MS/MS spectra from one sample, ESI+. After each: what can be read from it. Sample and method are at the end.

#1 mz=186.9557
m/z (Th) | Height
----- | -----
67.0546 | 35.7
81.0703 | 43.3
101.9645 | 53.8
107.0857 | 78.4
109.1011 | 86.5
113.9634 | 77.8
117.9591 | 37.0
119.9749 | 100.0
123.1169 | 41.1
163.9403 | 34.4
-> Reads as inorganic or metal-containing ion. Elutes at 3.5 min.

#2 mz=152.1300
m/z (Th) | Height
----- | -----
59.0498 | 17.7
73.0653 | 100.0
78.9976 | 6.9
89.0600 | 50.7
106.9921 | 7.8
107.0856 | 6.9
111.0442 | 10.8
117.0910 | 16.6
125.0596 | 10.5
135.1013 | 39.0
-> Low-mass fragments fit 107.0856 C8H11+. Elutes at 3.5 min.

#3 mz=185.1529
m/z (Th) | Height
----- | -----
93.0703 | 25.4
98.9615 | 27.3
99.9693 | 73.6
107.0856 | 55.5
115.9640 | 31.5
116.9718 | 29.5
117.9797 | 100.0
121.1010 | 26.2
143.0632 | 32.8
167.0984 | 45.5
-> Peaks explained: 121.1010 C9H13+, 107.0856 C8H11+, 93.0703 C7H9+. C11H21O2+; most likely C11H20O2 as [M+H]+. No structure assigned. Some main peaks are unassigned, so the spectrum may be mixed. Elutes at 3.5 min.

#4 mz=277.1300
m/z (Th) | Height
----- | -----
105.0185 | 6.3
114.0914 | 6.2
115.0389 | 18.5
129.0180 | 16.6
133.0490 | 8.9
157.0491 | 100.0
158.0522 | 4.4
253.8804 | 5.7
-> Low-mass fragments fit 115.0389 C5H7O3+, 105.0185 C3H5O4+. Elutes at 3.5 min.

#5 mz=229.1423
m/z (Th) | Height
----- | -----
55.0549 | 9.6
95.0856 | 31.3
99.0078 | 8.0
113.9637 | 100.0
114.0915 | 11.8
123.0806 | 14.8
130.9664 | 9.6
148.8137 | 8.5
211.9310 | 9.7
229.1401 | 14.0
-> Best ion formula, uncertain: C12H21O4+. This scan alone may not settle the call. Some main peaks are unassigned, so the spectrum may be mixed. Elutes at 3.5 min.

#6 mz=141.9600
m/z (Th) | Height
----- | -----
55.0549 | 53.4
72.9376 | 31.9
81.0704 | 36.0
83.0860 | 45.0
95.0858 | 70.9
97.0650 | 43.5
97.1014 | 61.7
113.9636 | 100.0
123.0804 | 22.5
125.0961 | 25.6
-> No annotation. Elutes at 3.5 min.

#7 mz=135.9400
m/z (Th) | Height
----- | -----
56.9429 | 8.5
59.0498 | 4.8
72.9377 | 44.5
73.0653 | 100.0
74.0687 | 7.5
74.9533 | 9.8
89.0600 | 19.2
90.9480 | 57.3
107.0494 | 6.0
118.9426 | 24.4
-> No confident match or formula. Elutes at 3.6 min.

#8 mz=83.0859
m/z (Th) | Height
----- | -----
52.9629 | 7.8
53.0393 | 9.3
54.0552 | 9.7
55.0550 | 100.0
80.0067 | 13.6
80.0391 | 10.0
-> Precursor loses C2H4 to 55.0550. C6H11+; most likely C6H12O as [M+H-H2O]+. No structure assigned. This scan alone may not settle the call. Elutes at 3.6 min.
Ranked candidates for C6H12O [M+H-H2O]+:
  2-HEXEN-1-OL, CCCC=CCO (19%)
  Cyclohexanol, OC1CCCCC1 (6%)
  1-hexen-3-ol, C=CC(O)CCC (5%)
  not listed (70%)

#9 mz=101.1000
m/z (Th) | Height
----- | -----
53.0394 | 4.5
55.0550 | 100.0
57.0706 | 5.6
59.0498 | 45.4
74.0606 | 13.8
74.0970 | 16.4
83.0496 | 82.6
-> No confident match or formula. Elutes at 3.6 min.

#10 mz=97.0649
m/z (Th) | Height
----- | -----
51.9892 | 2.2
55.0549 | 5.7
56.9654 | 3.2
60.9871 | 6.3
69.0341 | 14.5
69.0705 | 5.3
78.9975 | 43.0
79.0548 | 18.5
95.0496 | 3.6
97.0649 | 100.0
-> Precursor loses H2O to 79.0548, CO to 69.0705, C2H4 to 69.0341, C2H2O to 55.0549. Best ion formula, uncertain: C6H9O+. This scan alone may not settle the call. Elutes at 3.6 min.

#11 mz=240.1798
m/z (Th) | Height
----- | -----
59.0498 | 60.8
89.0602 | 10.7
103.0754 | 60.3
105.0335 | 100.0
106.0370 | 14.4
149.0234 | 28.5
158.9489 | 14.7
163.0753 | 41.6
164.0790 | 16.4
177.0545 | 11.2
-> Assigned ions: 103.0754 C5H11O2+, 89.0602 C4H9O2+, 59.0498 C3H7O+. The ion is C10H26NO5+. Elutes at 3.6 min.

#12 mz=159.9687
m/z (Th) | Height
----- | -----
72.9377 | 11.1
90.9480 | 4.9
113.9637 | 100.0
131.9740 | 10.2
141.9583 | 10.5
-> Reads as inorganic or metal-containing ion. Elutes at 3.6 min.

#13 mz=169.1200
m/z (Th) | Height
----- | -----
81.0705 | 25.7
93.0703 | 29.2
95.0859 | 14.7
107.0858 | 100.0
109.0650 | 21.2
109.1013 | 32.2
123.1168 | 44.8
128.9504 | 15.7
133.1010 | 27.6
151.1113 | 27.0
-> Fragments: 123.1168 C9H15+, 107.0858 C8H11+. C10H17O2+; most likely C10H16O2 as [M+H]+. No structure assigned. Elutes at 3.6 min.

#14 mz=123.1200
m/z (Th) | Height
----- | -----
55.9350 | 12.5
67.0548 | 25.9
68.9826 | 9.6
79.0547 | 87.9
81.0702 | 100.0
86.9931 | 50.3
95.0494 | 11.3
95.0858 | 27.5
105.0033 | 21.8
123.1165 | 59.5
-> Unknown. Elutes at 3.7 min.

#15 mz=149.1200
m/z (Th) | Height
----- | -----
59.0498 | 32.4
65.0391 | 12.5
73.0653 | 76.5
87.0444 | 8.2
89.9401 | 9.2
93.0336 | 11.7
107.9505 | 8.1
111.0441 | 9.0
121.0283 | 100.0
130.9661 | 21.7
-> No annotation. Elutes at 3.7 min.

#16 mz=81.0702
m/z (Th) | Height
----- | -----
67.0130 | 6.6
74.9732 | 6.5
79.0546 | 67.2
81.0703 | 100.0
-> The ion is C6H9+. This scan alone may not settle the call. Elutes at 3.7 min.

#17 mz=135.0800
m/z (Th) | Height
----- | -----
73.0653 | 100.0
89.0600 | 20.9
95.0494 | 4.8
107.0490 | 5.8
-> The ion is C9H11O+. Elutes at 3.7 min.

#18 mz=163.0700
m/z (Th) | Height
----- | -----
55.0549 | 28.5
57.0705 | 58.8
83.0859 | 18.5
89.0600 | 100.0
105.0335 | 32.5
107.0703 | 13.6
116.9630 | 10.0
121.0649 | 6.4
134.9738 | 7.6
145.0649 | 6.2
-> Low-mass fragments fit 107.0703 C4H11O3+, 89.0600 C4H9O2+. Commonly read as 89.0600 (polyethylene glycol unit), though other structures fit. Elutes at 3.7 min.

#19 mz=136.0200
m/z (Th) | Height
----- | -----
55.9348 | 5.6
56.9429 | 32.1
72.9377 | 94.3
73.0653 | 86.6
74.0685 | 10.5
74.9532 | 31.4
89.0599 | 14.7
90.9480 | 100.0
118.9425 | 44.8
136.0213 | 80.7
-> No confident match or formula. Elutes at 3.7 min.

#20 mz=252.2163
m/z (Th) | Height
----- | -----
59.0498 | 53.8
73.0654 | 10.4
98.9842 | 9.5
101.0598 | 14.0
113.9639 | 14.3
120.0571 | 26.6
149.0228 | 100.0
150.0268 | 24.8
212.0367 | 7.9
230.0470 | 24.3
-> Unknown. Elutes at 3.7 min.

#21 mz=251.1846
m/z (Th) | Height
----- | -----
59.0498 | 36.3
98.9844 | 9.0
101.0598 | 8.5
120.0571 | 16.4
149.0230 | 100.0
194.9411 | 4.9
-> Best ion formula, uncertain: C12H27O5+. The call may need more than this one scan. Some main peaks are unassigned, so the spectrum may be mixed. Elutes at 3.7 min.

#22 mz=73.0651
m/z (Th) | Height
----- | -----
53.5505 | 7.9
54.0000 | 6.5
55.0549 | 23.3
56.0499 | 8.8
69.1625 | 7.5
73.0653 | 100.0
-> Precursor loses H2O to 55.0549. The ion is C4H9O+. This scan alone may not settle the call. Elutes at 3.8 min.

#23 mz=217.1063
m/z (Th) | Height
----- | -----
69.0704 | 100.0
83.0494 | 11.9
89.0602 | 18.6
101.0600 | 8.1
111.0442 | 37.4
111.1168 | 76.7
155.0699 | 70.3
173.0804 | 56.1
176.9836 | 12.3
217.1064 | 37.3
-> Fragment formulas: 173.0804 C8H13O4+, 155.0699 C8H11O3+, 111.1168 C8H15+, 69.0704 C5H9+. C10H17O5+; most likely C10H16O5 as [M+H]+. No structure assigned. Elutes at 3.8 min.
Ranked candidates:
  Lactone G (AA-DEG), O=C1CCCCC(=O)OCCOCCO1 as [M+H]+ (30%)
  bis(2-hydroxyethyl) hexanedioate, O=C(CCCCC(=O)OCCO)OCCO as [M+H-H2O]+ (10%)
  6-[2-(2-hydroxyethoxy)ethoxy]-6-oxohexanoic acid, O=C(O)CCCCC(=O)OCCOCCO as [M+H-H2O]+ (3%)
  not listed (57%)

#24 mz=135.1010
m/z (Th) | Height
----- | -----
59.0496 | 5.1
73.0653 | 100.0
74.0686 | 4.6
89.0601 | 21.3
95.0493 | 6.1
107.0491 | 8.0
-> Precursor loses C2H6O to 89.0601. Likely 2-(2-Ethoxyethoxy)ethanol, CCOCCOCCO (C6H14O3, [M+H]+). Likely class: Organooxygen compounds. Elutes at 3.8 min.
Ranked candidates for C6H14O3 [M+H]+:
  2-(2-Ethoxyethoxy)ethanol, CCOCCOCCO (80%)
  not listed (20%)

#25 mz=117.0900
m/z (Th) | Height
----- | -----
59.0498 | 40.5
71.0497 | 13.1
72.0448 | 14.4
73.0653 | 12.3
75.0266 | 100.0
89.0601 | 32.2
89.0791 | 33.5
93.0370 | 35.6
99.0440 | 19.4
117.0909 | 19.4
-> Precursor loses C2H4 to 89.0601, C2H6O to 71.0497. Fragments: 89.0601 C4H9O2+, 59.0498 C3H7O+. C6H13O2+; most likely C6H12O2 as [M+H]+. No structure assigned. Some main peaks are unassigned, so the spectrum may be mixed. Elutes at 3.8 min.

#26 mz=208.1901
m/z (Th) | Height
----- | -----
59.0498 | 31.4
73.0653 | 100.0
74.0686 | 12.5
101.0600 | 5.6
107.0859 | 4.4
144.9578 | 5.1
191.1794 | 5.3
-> C10H26NO3+; most likely C10H22O3 as [M+NH4]+. No structure assigned. Likely class: Organooxygen compounds. Elutes at 3.8 min.

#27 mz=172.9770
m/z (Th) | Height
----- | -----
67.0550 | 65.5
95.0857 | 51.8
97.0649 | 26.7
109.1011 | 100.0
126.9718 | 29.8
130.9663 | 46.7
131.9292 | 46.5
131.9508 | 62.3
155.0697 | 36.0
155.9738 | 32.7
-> Reads as inorganic or metal-containing ion. Elutes at 3.8 min.

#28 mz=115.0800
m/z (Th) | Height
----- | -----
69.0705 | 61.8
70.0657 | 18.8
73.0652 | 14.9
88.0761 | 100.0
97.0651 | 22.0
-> Unassigned. Elutes at 3.8 min.

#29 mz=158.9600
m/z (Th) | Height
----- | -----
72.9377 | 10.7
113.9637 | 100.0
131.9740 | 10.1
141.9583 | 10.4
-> Reads as inorganic or metal-containing ion. Elutes at 3.8 min.

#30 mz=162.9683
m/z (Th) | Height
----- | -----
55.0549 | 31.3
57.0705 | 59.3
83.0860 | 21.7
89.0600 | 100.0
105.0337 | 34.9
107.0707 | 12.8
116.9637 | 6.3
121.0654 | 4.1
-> No confident match or formula. Elutes at 3.9 min.

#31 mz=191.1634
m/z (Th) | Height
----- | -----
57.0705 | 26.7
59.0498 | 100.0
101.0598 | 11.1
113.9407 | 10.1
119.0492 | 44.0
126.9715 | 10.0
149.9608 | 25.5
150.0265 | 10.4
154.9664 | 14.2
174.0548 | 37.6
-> Fragment formulas: 59.0498 C3H7O+, 57.0705 C4H9+. C10H23O3+; most likely C10H22O3 as [M+H]+. No structure assigned. Some main peaks are unassigned, so the spectrum may be mixed. Elutes at 3.9 min.

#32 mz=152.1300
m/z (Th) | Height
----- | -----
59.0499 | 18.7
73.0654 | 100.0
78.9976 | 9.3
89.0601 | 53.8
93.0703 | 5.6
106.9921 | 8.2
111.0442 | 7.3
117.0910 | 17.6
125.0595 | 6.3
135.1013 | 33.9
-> Low-mass fragments fit 93.0703 C7H9+. Elutes at 3.9 min.

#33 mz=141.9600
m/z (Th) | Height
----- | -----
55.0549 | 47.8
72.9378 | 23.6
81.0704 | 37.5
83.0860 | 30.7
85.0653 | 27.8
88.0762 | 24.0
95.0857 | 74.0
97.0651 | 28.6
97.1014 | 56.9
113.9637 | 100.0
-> Unassigned. Elutes at 3.9 min.

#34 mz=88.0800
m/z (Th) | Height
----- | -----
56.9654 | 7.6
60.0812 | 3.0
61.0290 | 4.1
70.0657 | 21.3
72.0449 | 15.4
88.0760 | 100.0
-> Unknown. Elutes at 3.9 min.

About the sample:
Listed for the study as a whole: Bacteria, Fungi
Acquired on: Q Exactive Plus
Material: building material coupon swab
Setting: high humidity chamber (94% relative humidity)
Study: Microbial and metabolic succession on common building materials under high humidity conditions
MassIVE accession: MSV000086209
